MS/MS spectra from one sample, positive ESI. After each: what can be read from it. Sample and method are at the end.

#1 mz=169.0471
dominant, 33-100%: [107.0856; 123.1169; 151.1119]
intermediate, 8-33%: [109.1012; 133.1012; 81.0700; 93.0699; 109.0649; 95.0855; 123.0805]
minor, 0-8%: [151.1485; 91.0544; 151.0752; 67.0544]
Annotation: Ion formula probably C6H10NaO4+. This scan alone may not settle the call. Much of the strong signal is not assigned to this ion. tR 3.9 min.

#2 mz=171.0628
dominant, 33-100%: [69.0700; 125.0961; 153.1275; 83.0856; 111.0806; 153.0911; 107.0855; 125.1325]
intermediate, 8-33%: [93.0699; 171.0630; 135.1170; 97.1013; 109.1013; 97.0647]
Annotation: C6H12NaO4+; most likely C6H12O4 as [M+Na]+. No structure assigned. tR 3.7 min.

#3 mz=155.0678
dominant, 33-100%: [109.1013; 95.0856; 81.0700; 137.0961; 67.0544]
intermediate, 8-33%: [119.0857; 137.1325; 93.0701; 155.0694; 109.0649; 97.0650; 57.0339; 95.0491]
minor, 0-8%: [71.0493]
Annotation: Ion formula probably C6H12NaO3+. Much of the strong signal is not assigned to this ion. tR 4.2 min.

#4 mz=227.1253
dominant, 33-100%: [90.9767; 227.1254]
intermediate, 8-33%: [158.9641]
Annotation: Composition C10H20NaO4+; not identified further. This ion alone may not settle the call. Much of the strong signal is not assigned to this ion. tR 4.0 min.

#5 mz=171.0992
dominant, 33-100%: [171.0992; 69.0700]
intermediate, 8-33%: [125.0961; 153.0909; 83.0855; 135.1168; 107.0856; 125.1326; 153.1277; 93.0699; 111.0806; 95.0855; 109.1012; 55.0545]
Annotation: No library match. No formula scored well. tR 3.9 min.

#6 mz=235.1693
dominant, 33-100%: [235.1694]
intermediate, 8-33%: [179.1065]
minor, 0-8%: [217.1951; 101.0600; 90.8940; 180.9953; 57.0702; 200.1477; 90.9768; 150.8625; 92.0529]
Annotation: C15H23O2+; most likely C15H22O2 as [M+H]+. No structure assigned. This scan alone may not settle the call. Confidence 0.81. tR 3.7 min.
Candidates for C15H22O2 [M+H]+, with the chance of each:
- CCc1ccc(C(=O)OC(CC)C(C)C)cc1: 0.14
- 3,5-Di-tert-butylsalicylaldehyde, CC(C)(C)c1cc(C=O)c(O)c(C(C)(C)C)c1: 0.03
- other: 0.83
Annotated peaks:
- 57.0702 C4H9+
- 101.0600 C5H9O2+
- 179.1065 C11H15O2+ (loss of C4H8)
- 235.1694 C15H23O2+ (precursor)

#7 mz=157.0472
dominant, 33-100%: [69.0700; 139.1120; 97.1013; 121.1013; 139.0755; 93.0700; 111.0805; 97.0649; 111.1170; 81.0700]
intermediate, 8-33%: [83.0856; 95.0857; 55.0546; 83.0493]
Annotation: Ion formula probably C5H10NaO4+. Much of the strong signal is not assigned to this ion. tR 3.9 min.

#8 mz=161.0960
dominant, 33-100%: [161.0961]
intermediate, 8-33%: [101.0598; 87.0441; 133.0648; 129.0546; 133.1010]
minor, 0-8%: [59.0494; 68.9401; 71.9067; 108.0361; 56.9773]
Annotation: Ion formula probably C11H13O+. This scan alone may not settle the call. tR 4.0 min.

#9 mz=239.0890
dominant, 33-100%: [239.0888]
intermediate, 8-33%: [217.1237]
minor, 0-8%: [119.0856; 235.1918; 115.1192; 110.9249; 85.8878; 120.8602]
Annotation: Ion formula probably C10H16NaO5+. This ion alone may not settle the call. tR 3.7 min.

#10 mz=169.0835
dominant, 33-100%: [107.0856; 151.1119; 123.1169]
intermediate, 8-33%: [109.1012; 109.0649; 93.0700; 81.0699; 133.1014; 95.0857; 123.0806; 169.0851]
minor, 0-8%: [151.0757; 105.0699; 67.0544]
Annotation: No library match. No formula scored well. tR 4.2 min.

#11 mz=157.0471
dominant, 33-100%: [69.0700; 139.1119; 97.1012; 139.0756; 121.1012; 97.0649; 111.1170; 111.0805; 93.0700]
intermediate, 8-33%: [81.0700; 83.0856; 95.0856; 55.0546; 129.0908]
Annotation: Ion formula probably C5H10NaO4+. Much of the strong signal is not assigned to this ion. tR 4.2 min.

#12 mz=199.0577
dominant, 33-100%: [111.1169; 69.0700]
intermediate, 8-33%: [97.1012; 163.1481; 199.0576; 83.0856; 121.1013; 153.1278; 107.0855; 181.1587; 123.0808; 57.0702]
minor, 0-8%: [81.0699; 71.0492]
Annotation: Ion formula probably C7H12NaO5+. Much of the strong signal is not assigned to this ion. tR 3.8 min.

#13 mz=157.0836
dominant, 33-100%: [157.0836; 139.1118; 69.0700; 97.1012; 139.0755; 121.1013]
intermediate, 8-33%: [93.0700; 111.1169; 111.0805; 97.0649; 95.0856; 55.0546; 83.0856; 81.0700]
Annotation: C6H14NaO3+; most likely C6H14O3 as [M+Na]+. No structure assigned. tR 4.0 min.

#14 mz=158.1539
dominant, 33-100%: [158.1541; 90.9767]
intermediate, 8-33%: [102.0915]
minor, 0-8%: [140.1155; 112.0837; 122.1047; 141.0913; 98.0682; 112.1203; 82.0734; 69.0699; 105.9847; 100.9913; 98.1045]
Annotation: Ion formula probably C9H20NO+. This scan alone may not settle the call. tR 3.7 min.

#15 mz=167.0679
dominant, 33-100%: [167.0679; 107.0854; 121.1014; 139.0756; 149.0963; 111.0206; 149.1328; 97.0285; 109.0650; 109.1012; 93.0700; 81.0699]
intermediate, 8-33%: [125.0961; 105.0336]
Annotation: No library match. No formula scored well. Fragments with one fitting formula: 97.0285 C5H5O2+, 81.0699 C6H9+. tR 3.8 min.

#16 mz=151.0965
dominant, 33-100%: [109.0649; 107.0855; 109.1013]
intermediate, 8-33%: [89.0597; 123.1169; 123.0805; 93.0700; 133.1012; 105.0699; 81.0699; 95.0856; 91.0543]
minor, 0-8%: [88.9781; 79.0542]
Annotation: C6H15O4+; most likely C6H14O4 as [M+H]+. No structure assigned. Much of the strong signal is not assigned to this ion. tR 4.2 min.

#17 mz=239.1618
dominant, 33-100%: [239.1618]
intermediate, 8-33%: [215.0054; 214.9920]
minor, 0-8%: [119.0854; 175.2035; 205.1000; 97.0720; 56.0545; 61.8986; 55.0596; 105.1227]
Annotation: Ion formula probably C12H24NaO3+. This ion alone may not settle the call. tR 4.0 min.

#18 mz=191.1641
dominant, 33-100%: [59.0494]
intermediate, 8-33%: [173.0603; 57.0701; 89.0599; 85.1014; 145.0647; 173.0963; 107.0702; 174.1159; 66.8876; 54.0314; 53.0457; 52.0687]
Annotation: C10H23O3+; most likely C10H22O3 as [M+H]+. No structure assigned. This scan alone may not settle the call. Confidence 0.83. tR 4.0 min.
Annotated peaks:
- 57.0701 C4H9+
- 59.0494 C3H7O+
- 85.1014 C6H13+
- 89.0599 C4H9O2+
- 107.0702 C4H11O3+ (loss of C6H12)

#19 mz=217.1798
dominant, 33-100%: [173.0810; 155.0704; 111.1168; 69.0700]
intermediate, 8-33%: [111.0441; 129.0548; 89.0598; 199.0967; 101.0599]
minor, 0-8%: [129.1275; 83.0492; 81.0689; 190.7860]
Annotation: C12H25O3+; most likely C12H24O3 as [M+H]+. No structure assigned. tR 4.0 min.

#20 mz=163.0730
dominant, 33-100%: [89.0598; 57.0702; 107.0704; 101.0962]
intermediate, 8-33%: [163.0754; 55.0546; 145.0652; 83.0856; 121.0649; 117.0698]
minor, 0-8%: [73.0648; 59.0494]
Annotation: C10H11O2+; most likely C10H10O2 as [M+H]+. No structure assigned. tR 4.1 min.

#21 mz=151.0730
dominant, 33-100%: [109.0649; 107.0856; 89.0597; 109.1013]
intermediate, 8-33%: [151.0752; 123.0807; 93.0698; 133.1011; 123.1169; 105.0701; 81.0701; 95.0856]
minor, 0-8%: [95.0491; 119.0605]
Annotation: C9H11O2+; most likely C9H10O2 as [M+H]+. No structure assigned. Confidence 0.78. tR 4.0 min.
Annotated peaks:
- 81.0701 C6H9+ (loss of C3H2O2)
- 93.0698 C7H9+ (loss of C2H2O2)
- 95.0491 C6H7O+ (loss of C3H4O)
- 95.0856 C7H11+ (loss of C2O2)
- 105.0701 C8H9+ (loss of CH2O2)
- 107.0856 C8H11+ (loss of CO2)
- 109.0649 C7H9O+ (loss of C2H2O)
- 123.0807 C8H11O+ (loss of CO)
- 151.0752 C9H11O2+ (precursor)

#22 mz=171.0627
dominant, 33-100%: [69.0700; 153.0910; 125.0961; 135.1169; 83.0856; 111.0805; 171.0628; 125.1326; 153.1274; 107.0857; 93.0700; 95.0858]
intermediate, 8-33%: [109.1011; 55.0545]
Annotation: C6H12NaO4+; most likely C6H12O4 as [M+Na]+. No structure assigned. tR 4.1 min.

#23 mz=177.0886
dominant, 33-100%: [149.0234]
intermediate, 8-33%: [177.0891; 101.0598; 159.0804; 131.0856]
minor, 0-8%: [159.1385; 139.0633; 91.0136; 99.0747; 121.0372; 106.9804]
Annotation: Composition C9H14NaO2+; not identified further. This ion alone may not settle the call. Much of the strong signal is not assigned to this ion. tR 4.2 min.

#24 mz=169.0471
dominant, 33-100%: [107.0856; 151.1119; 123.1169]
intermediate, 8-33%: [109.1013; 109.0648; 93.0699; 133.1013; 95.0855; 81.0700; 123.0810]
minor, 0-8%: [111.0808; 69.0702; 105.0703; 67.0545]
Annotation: Ion formula probably C6H10NaO4+. This scan alone may not settle the call. Much of the strong signal is not assigned to this ion. tR 4.2 min.

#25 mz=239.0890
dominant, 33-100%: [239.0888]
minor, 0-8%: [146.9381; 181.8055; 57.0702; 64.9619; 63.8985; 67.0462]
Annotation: Ion formula probably C10H16NaO5+. This ion alone may not settle the call. tR 4.1 min.

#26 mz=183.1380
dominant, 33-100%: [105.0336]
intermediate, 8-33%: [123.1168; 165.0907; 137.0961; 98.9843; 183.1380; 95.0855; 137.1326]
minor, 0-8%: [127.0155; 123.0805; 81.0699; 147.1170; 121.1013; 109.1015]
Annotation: C11H19O2+; most likely C11H18O2 as [M+H]+. No structure assigned. Much of the strong signal is not assigned to this ion. tR 4.2 min.

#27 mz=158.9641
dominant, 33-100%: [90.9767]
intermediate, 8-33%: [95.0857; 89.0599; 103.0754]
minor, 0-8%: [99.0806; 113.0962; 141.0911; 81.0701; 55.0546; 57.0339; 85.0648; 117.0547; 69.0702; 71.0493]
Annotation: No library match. No formula scored well. tR 4.2 min.

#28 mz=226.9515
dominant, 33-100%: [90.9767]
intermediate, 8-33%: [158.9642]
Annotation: Likely inorganic or metal-containing ion. Confidence 0.65. tR 4.2 min.

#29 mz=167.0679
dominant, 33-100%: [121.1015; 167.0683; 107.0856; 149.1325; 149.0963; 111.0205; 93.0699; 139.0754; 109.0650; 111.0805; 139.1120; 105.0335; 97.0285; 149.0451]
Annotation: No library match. No formula scored well. Fragments with one fitting formula: 111.0805 C7H11O+, 97.0285 C5H5O2+. tR 4.1 min.

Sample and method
Mass spectrometer: Q Exactive HF
Preparation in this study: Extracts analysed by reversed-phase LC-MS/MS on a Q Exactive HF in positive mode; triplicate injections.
Sample metadata: method: positive mode LC-MS/MS, Q Exactive HF; run type: pooled QC
Project: DOM Interlab-LCMS 2021 - Lab24
Tags: InterLab Study, DOM
MassIVE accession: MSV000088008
